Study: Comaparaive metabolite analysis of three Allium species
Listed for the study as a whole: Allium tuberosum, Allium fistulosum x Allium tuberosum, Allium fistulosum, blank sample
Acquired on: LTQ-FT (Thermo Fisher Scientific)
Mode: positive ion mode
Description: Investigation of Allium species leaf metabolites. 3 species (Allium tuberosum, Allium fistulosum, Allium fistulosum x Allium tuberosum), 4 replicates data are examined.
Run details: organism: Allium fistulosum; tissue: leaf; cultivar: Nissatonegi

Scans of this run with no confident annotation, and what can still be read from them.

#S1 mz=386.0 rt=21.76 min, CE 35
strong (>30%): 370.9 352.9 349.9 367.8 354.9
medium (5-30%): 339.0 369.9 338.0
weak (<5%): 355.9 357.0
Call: Likely inorganic or metal-containing ion. Estimated probability 0.65.

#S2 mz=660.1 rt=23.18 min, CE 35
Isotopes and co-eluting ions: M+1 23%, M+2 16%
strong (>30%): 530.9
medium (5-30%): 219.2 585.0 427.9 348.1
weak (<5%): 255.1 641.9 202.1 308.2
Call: Likely inorganic or metal-containing ion. Estimated probability 0.65.

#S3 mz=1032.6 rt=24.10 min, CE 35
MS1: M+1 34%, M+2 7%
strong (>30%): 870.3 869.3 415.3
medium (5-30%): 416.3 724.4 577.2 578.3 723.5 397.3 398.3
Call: Best ion formula, uncertain: C51H83O21+. The selected precursor is its M+1 isotope peak.

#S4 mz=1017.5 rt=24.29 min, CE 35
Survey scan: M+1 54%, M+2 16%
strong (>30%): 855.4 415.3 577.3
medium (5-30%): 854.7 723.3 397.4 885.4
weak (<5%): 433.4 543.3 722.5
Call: Best ion formula, uncertain: C50H81O21+. Estimated probability 0.57.
Chance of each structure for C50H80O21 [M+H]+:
  0.10 CC1CCC2(OC1)OC1CC3C4CC=C5CC(OC6OC(CO)C(O)C(O)C6OC6OC(C)C(O)C(OC7OC(COC8OCC(O)C(O)C8O)C(O)C(O)C7O)C6O)CCC5(C)C4CCC3(C)C1C2C
  0.04 CC1CCC2(OC1)OC1CC3C4CC=C5CC(OC6OC(CO)C(OC7OC(COC8OC(CO)C(O)C(O)C8O)C(O)C7O)C(O)C6OC6OC(C)C(O)C(O)C6O)CCC5(C)C4CCC3(C)C1C2C
  0.04 Parisyunnanoside B, CC1=C(CCC(C)COC2OC(CO)C(O)C(O)C2O)OC2CC3C4CC=C5CC(OC6OC(CO)C(OC7OC(CO)C(O)C7O)C(O)C6OC6OC(C)C(O)C(O)C6O)CCC5(C)C4CCC3(C)C12
  0.82 not listed

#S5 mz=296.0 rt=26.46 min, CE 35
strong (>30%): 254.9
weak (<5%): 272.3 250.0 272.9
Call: Likely inorganic or metal-containing ion. Estimated probability 0.65.

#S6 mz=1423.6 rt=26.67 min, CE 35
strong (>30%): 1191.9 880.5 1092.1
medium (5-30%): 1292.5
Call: Likely multiply charged ion. Another ion of the same compound would help confirm this. Estimated probability 0.90. The spectrum may be mixed.

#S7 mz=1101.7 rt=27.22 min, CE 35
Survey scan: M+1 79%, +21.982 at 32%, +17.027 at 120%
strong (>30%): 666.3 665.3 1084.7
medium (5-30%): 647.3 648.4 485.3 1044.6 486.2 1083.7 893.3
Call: Tentatively Aureobasidin A, CCC(C)C1NC(=O)C2CCCN2C(=O)C(Cc2ccccc2)N(C)C(=O)C(Cc2ccccc2)NC(=O)C(C(C)C)N(C)C(=O)C(C(C)CC)OC(=O)C(C(C)(C)O)N(C)C(=O)C(CC(C)C)NC(=O)C(C(C)C)N(C)C1=O or a related isomer (C60H92N8O11, [M+H]+). Estimated probability 0.56.
Chance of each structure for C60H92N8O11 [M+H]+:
  0.56 Aureobasidin A, CCC(C)C1NC(=O)C2CCCN2C(=O)C(Cc2ccccc2)N(C)C(=O)C(Cc2ccccc2)NC(=O)C(C(C)C)N(C)C(=O)C(C(C)CC)OC(=O)C(C(C)(C)O)N(C)C(=O)C(CC(C)C)NC(=O)C(C(C)C)N(C)C1=O
  0.44 not listed

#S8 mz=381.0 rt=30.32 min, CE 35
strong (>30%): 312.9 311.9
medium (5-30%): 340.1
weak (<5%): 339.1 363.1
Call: Likely inorganic or metal-containing ion. Estimated probability 0.65.

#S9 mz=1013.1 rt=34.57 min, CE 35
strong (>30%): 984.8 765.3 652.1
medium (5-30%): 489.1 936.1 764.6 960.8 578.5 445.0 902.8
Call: Likely multiply charged ion. Another ion of the same compound would help confirm this. Estimated probability 0.90. The spectrum may be mixed.

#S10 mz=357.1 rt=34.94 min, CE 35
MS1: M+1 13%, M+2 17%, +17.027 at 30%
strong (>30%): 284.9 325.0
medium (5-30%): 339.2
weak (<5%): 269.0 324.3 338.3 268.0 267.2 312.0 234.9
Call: Likely inorganic or metal-containing ion. Estimated probability 0.65.

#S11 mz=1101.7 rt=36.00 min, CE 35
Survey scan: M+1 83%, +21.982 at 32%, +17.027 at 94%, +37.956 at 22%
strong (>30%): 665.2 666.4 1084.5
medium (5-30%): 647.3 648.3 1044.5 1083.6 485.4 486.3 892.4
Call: Tentatively Aureobasidin A, CCC(C)C1NC(=O)C2CCCN2C(=O)C(Cc2ccccc2)N(C)C(=O)C(Cc2ccccc2)NC(=O)C(C(C)C)N(C)C(=O)C(C(C)CC)OC(=O)C(C(C)(C)O)N(C)C(=O)C(CC(C)C)NC(=O)C(C(C)C)N(C)C1=O or a related isomer (C60H92N8O11, [M+H]+). Estimated probability 0.56.
Chance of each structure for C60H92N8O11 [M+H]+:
  0.56 Aureobasidin A, CCC(C)C1NC(=O)C2CCCN2C(=O)C(Cc2ccccc2)N(C)C(=O)C(Cc2ccccc2)NC(=O)C(C(C)C)N(C)C(=O)C(C(C)CC)OC(=O)C(C(C)(C)O)N(C)C(=O)C(CC(C)C)NC(=O)C(C(C)C)N(C)C1=O
  0.44 not listed

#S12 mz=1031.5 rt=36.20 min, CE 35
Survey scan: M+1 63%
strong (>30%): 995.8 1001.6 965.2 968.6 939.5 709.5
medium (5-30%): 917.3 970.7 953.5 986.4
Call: Best ion formula, uncertain: C51H83O21+.

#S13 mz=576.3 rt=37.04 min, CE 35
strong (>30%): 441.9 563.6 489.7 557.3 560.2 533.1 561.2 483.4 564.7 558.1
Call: Likely multiply charged ion. Another ion of the same compound would help confirm this. Estimated probability 0.90.

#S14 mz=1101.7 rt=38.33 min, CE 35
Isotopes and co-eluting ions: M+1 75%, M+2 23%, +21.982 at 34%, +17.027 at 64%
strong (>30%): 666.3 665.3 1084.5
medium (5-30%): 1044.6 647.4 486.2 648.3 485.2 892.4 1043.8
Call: Tentatively Aureobasidin A, CCC(C)C1NC(=O)C2CCCN2C(=O)C(Cc2ccccc2)N(C)C(=O)C(Cc2ccccc2)NC(=O)C(C(C)C)N(C)C(=O)C(C(C)CC)OC(=O)C(C(C)(C)O)N(C)C(=O)C(CC(C)C)NC(=O)C(C(C)C)N(C)C1=O or a related isomer (C60H92N8O11, [M+H]+). Estimated probability 0.56.
Chance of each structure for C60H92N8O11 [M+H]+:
  0.56 Aureobasidin A, CCC(C)C1NC(=O)C2CCCN2C(=O)C(Cc2ccccc2)N(C)C(=O)C(Cc2ccccc2)NC(=O)C(C(C)C)N(C)C(=O)C(C(C)CC)OC(=O)C(C(C)(C)O)N(C)C(=O)C(CC(C)C)NC(=O)C(C(C)C)N(C)C1=O
  0.44 not listed

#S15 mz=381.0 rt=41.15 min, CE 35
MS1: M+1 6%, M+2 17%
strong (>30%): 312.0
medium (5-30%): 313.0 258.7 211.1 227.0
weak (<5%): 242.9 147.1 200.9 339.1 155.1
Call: Likely inorganic or metal-containing ion. This scan alone may not settle the call. Estimated probability 0.78.
